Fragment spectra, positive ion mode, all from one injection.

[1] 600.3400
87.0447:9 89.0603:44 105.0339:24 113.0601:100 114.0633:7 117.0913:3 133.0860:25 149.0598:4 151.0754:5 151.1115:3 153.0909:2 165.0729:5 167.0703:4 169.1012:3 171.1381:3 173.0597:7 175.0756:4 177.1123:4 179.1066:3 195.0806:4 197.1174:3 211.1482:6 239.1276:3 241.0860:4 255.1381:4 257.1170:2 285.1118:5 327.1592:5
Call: Low-mass fragments fit 113.0601 C6H9O2+, 89.0603 C4H9O2+, 87.0447 C4H7O2+. Commonly read as 89.0603 (polyethylene glycol unit), though other structures fit. Retention time: 15.5 min.

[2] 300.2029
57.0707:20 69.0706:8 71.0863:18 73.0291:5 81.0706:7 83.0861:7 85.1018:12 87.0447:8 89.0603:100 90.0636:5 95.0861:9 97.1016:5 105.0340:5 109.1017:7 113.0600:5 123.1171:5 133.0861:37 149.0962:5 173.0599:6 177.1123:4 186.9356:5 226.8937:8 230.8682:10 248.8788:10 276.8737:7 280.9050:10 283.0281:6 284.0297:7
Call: Low-mass fragments fit 123.1171 C9H15+, 97.1016 C7H13+, 95.0861 C7H11+, 89.0603 C4H9O2+, 87.0447 C4H7O2+, 85.1018 C6H13+, 83.0861 C6H11+, 81.0706 C6H9+, 71.0863 C5H11+, 69.0706 C5H9+. Commonly read as 89.0603 (polyethylene glycol unit), though other structures fit. Retention time: 15.5 min.

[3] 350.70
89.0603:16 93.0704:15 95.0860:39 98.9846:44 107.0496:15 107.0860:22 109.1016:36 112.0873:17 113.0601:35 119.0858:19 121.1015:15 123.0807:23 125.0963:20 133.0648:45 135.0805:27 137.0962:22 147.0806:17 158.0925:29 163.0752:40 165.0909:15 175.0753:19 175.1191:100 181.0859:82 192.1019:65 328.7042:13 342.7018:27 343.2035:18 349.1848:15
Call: Low-mass fragments fit 125.0963 C8H13O+, 123.0807 C8H11O+, 121.1015 C9H13+, 119.0858 C9H11+, 113.0601 C6H9O2+, 112.0873 C5H10N3+, 109.1016 C8H13+, 107.0860 C8H11+, 107.0496 C7H7O+, 95.0860 C7H11+, 93.0704 C7H9+, 89.0603 C4H9O2+. Commonly read as 89.0603 (polyethylene glycol unit), though other structures fit. Retention time: 15.5 min.

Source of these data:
Organism or sample type: Theonella swinhoei
MS platform: Q Exactive
Study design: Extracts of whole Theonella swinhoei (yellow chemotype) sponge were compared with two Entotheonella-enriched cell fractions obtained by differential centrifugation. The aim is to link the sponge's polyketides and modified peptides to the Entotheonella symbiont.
Sample metadata: strain: yellow chemotype; material: whole sponge
Dataset: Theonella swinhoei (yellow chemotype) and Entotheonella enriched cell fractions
